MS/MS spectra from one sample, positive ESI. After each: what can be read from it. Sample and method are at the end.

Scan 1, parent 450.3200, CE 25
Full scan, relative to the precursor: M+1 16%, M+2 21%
80.948 6
81.070 3
85.029 11 C4H5O2+
90.977 5
109.101 26 C8H13+
111.117 11 C8H15+
127.112 100 C8H15O+
149.023 65 C8H5O3+
167.034 15 C8H7O4+
314.846 4
324.893 4
-> Best ion formula, uncertain: C26H44NO5+. Class: Benzene and substituted derivatives. Confidence 0.82. tR 1.7 min.

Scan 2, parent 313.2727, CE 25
81.070 7 C6H9+
83.086 6 C6H11+
85.102 8 C6H13+
95.086 9 C7H11+
97.101 5 C7H13+
109.101 6 C8H13+
123.117 4 C9H15+
137.132 2 C10H17+
239.236 4 C16H31O+
257.246 5
271.226 5
282.279 6
296.294 7
313.274 100 C19H37O3+ precursor
-> Probably MG 16:0, C19H38O4, as [M+H-H2O]+. Confidence 0.78. tR 1.9 min.

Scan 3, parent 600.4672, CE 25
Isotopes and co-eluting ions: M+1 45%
87.044 4 C4H7O2+
89.060 91 C4H9O2+
131.070 3
133.086 100 C6H13O3+
177.112 40 C8H17O4+
184.073 6
221.137 7
283.175 4 C12H27O7+
327.200 5
371.226 4
415.253 41
489.236 6
554.261 4
600.464 6 C30H66NO10+ precursor
-> [M+NH4]+ of C30H62O10; probably Polidocanol, CCCCCCCCCCCCOCCOCCOCCOCCOCCOCCOCCOCCOCCO or a near isomer. Class: Organooxygen compounds. Confidence 0.71. tR 1.7 min.
Candidates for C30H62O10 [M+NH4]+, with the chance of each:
  0.71 Polidocanol, CCCCCCCCCCCCOCCOCCOCCOCCOCCOCCOCCOCCOCCO
  0.29 other

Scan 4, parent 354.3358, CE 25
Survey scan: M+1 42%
80.948 1
87.044 1 C4H7O2+
90.977 3
91.058 1
95.086 1
103.076 24 C5H11O2+
119.070 1
163.132 1
175.133 1
285.009 2
336.324 1
354.336 100 C22H44NO2+ precursor
-> Ion formula C22H44NO2+; adduct and structure open. A better scan would help confirm this. Confidence 0.95. tR 1.8 min.

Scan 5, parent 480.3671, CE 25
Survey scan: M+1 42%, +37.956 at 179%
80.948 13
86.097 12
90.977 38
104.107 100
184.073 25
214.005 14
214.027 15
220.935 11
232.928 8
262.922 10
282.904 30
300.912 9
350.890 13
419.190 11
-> Best ion formula, uncertain: C28H50NO5+. A better scan would help confirm this. tR 1.8 min.

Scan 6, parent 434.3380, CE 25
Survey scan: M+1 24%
86.097 11 C5H12N+
125.000 13 C2H6O4P+
154.123 1 C9H16NO+
171.149 1
184.073 12 C5H15NO4P+
214.060 1
434.338 100 C23H49NO4P+ precursor
-> Ion C23H49NO4P+, likely [M+H]+ of C23H48NO4P; structure open. Confidence 0.82. tR 2.0 min.
Candidates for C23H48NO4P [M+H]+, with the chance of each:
  0.30 oleylphosphocholine, CCCCCCCCC=CCCCCCCCCOP(=O)([O-])OCC[N+](C)(C)C
  0.70 other

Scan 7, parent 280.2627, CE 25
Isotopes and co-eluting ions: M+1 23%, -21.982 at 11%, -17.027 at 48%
81.070 7 C6H9+
82.945 11
83.086 5 C6H11+
95.086 8 C7H11+
97.101 4 C7H13+
109.101 7 C8H13+
121.101 4 C9H13+
123.117 5 C9H15+
149.023 5
149.132 4 C11H17+
150.026 5
245.226 19 C18H29+
263.236 24 C18H31O+
280.263 100 C18H34NO+ precursor
-> Probably FA 18:2 amide, C18H33NO, as [M+H]+. Confidence 0.82. tR 1.7 min.

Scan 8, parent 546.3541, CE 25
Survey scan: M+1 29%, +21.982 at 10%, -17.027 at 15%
86.097 6 C5H12N+
104.107 64 C5H14NO+
146.981 5
184.073 100 C5H15NO4P+
528.343 11
546.354 37 C28H53NO7P+ precursor
-> Probably LPC 20:3, C28H52NO7P, as [M+H]+. Confidence 0.71. tR 1.8 min.

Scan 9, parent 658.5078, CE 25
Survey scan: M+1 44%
85.101 7 C6H13+
87.044 8 C4H7O2+
89.060 96 C4H9O2+
104.107 46
117.091 5 C6H13O2+
131.070 5 C6H11O3+
133.086 100 C6H13O3+
177.112 36 C8H17O4+
213.889 5
221.138 8 C10H21O5+
459.281 23 C20H43O11+
518.317 5
591.229 12
658.505 7 C33H72NO11+ precursor
-> Best ion formula, uncertain: C33H72NO11+. Confidence 0.53. tR 1.9 min.

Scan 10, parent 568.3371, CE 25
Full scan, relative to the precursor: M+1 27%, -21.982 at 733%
86.097 13 C5H12N+
104.107 100 C5H14NO+
146.981 22 C2H5NaO4P+
184.073 43
363.289 5 C23H39O3+
385.269 4
463.219 19
481.228 23
509.263 98 C25H43NaO7P+
550.330 4
568.339 46 C28H52NNaO7P+ precursor
-> Ion C28H52NNaO7P+, likely [M+Na]+ of C28H52NO7P; structure open. Confidence 0.89. tR 1.7 min.

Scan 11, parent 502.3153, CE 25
89.060 27
105.070 10 C8H9+
133.086 28
133.101 100 C10H13+
149.096 26 C10H13O+
153.091 10 C9H13O2+
165.091 17 C10H13O2+
171.101 29 C9H15O3+
189.111 26 C9H17O4+
264.269 14 C18H34N+
291.231 18 C19H31O2+
359.206 29
361.273 11 C23H37O3+
485.349 18
-> [M+NH4]+ of C29H40O6; a weak lead is CCCc1ccc(C2OC(C(O)CO)C3OC(c4ccc(CCC)cc4)OC(CCC)C3O2)cc1 or something close to it. Confidence 0.57. The spectrum may be mixed. tR 1.8 min.
Candidates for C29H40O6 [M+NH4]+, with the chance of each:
  0.23 CCCc1ccc(C2OC(C(O)CO)C3OC(c4ccc(CCC)cc4)OC(CCC)C3O2)cc1
  0.77 other

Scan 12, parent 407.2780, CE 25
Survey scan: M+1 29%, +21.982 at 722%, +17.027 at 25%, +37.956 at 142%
111.117 8 C8H15+
129.127 5 C8H17O+
149.023 100 C8H5O3+
167.034 19 C8H7O4+
-> Ion C24H39O5+, likely [M+H]+ of C24H38O5; structure open. Confidence 0.99. tR 1.9 min.
Candidates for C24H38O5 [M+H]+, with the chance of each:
  0.05 CCCCC(CC)COC(=O)c1ccccc1C(=O)OCC(CC)CC(O)CC
  0.05 CCCCCCCCOC(=O)c1ccccc1C(=O)OCCCCCCCCO (in silico)
  0.90 other

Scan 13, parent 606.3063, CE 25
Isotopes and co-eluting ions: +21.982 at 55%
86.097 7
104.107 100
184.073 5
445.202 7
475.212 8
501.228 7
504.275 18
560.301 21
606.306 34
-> Losses from the precursor: CH2O2 to 560.301. By mass alone: 104.107 C5H14NO+, 86.097 C5H12N+. No formula scored well. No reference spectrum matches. tR 1.9 min.

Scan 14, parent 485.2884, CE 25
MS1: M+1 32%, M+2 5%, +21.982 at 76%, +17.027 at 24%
91.054 5 C7H7+ benzyl/tropylium
133.101 100 C10H13+
146.981 3
-> Likely CCCc1ccc(C2OC(C(O)CO)C3OC(c4ccc(CCC)cc4)OC(CCC)C3O2)cc1 (C29H40O6, [M+H]+). Confidence 0.86. tR 1.9 min.
Candidates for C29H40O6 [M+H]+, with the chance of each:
  0.86 CCCc1ccc(C2OC(C(O)CO)C3OC(c4ccc(CCC)cc4)OC(CCC)C3O2)cc1
  0.14 other

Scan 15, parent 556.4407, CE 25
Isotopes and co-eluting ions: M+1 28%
87.044 3
89.060 90 C4H9O2+
133.086 100 C6H13O3+
177.112 38 C8H17O4+
221.138 5 C10H21O5+
283.175 7 C12H27O7+
327.203 5
371.227 55 C16H35O9+
415.283 21
429.236 6
488.311 6
556.437 4 C28H62NO9+ precursor
-> [M+NH4]+ of C28H58O9; probably Octaethylene glycol monododecyl ether, CCCCCCCCCCCCOCCOCCOCCOCCOCCOCCOCCOCCO or a near isomer. Confidence 0.73. tR 1.7 min.
Candidates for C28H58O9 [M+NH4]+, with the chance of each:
  0.73 Octaethylene glycol monododecyl ether, CCCCCCCCCCCCOCCOCCOCCOCCOCCOCCOCCOCCO
  0.27 other

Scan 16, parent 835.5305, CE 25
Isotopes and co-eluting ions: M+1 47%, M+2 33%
89.060 4
104.107 6
133.086 4
301.140 8
429.260 100 C24H38NaO5+
-> Best ion formula, uncertain: C48H76NaO10+. Confidence 0.81. tR 1.9 min.

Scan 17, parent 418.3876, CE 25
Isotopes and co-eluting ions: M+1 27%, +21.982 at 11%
90.977 1
312.325 4 C20H42NO+
350.892 1
356.351 11 C22H46NO2+
418.388 100 C24H52NO4+ precursor
-> [M+H]+ of C24H51NO4; a weak lead is CCCCCCCCCCCCCCCCN(CCOCCO)CCOCCO or something close to it. A better scan would help confirm this. Confidence 0.61. tR 1.8 min.
Candidates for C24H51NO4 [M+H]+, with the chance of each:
  0.61 CCCCCCCCCCCCCCCCN(CCOCCO)CCOCCO
  0.39 other

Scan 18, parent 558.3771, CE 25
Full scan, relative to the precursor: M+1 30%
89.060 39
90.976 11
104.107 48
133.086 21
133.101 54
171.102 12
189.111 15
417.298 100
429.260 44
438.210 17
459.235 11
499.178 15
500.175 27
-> Ion formula C33H52NO6+; adduct and structure open. tR 1.9 min.

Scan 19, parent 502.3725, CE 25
89.060 50
121.065 18 C8H9O+
133.086 46
133.101 100 C10H13+
149.096 28 C10H13O+
165.091 26 C10H13O2+
171.101 31 C9H15O3+
177.111 17
189.112 25 C9H17O4+
209.117 14 C12H17O3+
291.231 29
359.206 41 C18H31O7+
361.273 19
485.347 24 C27H49O7+
-> [M+NH4]+ of C27H48O7; a weak lead is CCCCCCCCCc1ccc(OCCOCCOCCOCCOCCOCCO)cc1 or something close to it. Confidence 0.51. The spectrum may be mixed. tR 1.7 min.
Candidates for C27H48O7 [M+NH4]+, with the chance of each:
  0.32 CCCCCCCCCc1ccc(OCCOCCOCCOCCOCCOCCO)cc1
  0.08 CCCCCCC(C)(C)c1ccc(OCCOCCOCCOCCOCCOCCO)cc1
  0.06 CCCCCCCCCc1ccccc1OCCOCCOCCOCCOCCOCCO
  0.03 CCC(C)(C)CC(C)(C)c1ccc(OCCOCCOCCOCCOCCOCCO)cc1 (in silico)
  0.51 other

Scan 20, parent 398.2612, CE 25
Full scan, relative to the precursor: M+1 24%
85.029 4
116.053 11 C5H10NS+
119.060 4 C7H7N2+
166.068 41 C9H12NS+
172.115 22 C9H18NS+
175.122 4 C11H15N2+
227.063 8 C13H11N2S+
231.185 86 C15H23N2+
269.110 100 C16H17N2S+
398.261 42 C24H36N3S+ precursor
-> Best ion formula, uncertain: C24H36N3S+. Confidence 0.80. tR 1.9 min.

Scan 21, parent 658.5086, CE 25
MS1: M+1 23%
85.102 28 C6H13+
89.060 91 C4H9O2+
99.117 7 C7H15+
117.091 13 C6H13O2+
133.086 100 C6H13O3+
177.112 35 C8H17O4+
221.138 11 C10H21O5+
315.289 8 C19H39O3+
454.850 16
459.281 8 C20H43O11+
522.841 8
590.243 8
641.483 16 C33H69O11+
658.501 10
-> [M+NH4]+ of C33H68O11; a weak lead is C13-Alcohol-10-ethoxylate, CCCCCCCCCCCCCOCCOCCOCCOCCOCCOCCOCCOCCOCCOCCO or something close to it. Class: Organooxygen compounds. Confidence 0.52. tR 1.8 min.
Candidates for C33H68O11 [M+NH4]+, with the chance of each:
  0.41 C13-Alcohol-10-ethoxylate, CCCCCCCCCCCCCOCCOCCOCCOCCOCCOCCOCCOCCOCCOCCO
  0.05 CC(C)CCCCCCCCCCOCCOCCOCCOCCOCCOCCOCCOCCOCCOCCO
  0.54 other

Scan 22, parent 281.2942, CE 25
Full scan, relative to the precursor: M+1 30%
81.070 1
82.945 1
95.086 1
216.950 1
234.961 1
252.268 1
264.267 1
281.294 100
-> Ion formula C18H37N2+; adduct and structure open. tR 1.8 min.

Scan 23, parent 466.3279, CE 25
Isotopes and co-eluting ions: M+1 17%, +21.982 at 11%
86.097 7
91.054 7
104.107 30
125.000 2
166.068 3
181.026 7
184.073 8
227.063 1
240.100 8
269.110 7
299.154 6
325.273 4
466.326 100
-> Candidate ion formulas, none certain: C23H49NO6P+ (score 0.87, explains 69%). If right, neutral C23H48NO6P, [M+H]+. Assuming C23H49NO6P+: fragment formulas: 325.273 C20H37O3+, 240.100 C8H19NO5P+, 184.073 C5H15NO4P+, 181.026 C5H10O5P+, 125.000 C2H6O4P+, 104.107 C5H14NO+, 91.054 C7H7+, 86.097 C5H12N+. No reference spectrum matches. tR 1.8 min.

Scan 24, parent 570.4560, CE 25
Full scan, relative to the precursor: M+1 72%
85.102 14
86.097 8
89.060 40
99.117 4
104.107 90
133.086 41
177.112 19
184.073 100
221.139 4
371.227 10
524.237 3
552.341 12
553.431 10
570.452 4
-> Losses from the precursor: NH3 to 553.431. By mass alone: 133.086 C6H13O3+, 104.107 C5H14NO+, 89.060 C4H9O2+, 86.097 C5H12N+, 85.102 C6H13+. No formula scored well. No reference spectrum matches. tR 1.8 min.

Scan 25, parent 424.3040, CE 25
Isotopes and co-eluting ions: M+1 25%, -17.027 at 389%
89.060 27
90.977 8
111.117 10 C8H15+
129.127 8 C8H17O+
133.086 30
149.023 100 C8H5O3+
167.033 34 C8H7O4+
220.934 11
239.148 48
252.268 25 C17H34N+
270.279 13 C17H36NO+
288.921 8
292.274 7
406.270 8
-> Best ion formula, uncertain: C24H42NO5+. Confidence 0.75. tR 1.9 min.

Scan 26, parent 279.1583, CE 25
80.948 11
149.023 100 C8H5O3+
167.033 9 C8H7O4+
-> [M+H]+ of C16H22O4; a weak lead is MEHP, CCCCC(CC)COC(=O)c1ccccc1C(=O)O or something close to it. Class: Benzene and substituted derivatives. Confidence 0.64. tR 1.8 min.
Candidates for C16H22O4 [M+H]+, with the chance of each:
  0.45 MEHP, CCCCC(CC)COC(=O)c1ccccc1C(=O)O
  0.04 Octyl hydrogen phthalate, CCCCCCCCOC(=O)c1ccccc1C(=O)O
  0.51 other

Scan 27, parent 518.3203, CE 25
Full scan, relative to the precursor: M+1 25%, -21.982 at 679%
86.097 23 C5H12N+
104.107 5 C5H14NO+
146.981 89 C2H5NaO4P+
313.273 51 C19H37O3+
459.247 100 C21H41NaO7P+
518.321 56 C24H50NNaO7P+ precursor
-> A weak lead: LPC 16:0, C24H50NO7P, [M+Na]+. Confidence 0.64. tR 1.7 min.

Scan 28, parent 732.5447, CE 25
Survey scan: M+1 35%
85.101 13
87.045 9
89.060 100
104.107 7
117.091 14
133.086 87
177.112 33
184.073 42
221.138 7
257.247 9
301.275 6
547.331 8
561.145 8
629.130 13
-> By mass alone: 133.086 C6H13O3+, 117.091 C6H13O2+, 104.107 C5H14NO+, 89.060 C4H9O2+, 87.045 C4H7O2+, 85.101 C6H13+. No formula scored well. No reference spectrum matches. tR 1.8 min.

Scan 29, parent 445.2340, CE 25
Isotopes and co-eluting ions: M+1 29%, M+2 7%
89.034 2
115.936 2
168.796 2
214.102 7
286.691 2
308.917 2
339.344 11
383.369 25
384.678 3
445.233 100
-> Best ion formula, uncertain: C24H38KO5+. This ion alone may not settle the call. tR 1.9 min.

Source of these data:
Sample origin: Homo sapiens
Mass spectrometer: ABI Sciex 6600 TripleTOF
Genotype: circLARP2 knockout
Strain: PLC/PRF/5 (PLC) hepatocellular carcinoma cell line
Material: Cultured cells
Sample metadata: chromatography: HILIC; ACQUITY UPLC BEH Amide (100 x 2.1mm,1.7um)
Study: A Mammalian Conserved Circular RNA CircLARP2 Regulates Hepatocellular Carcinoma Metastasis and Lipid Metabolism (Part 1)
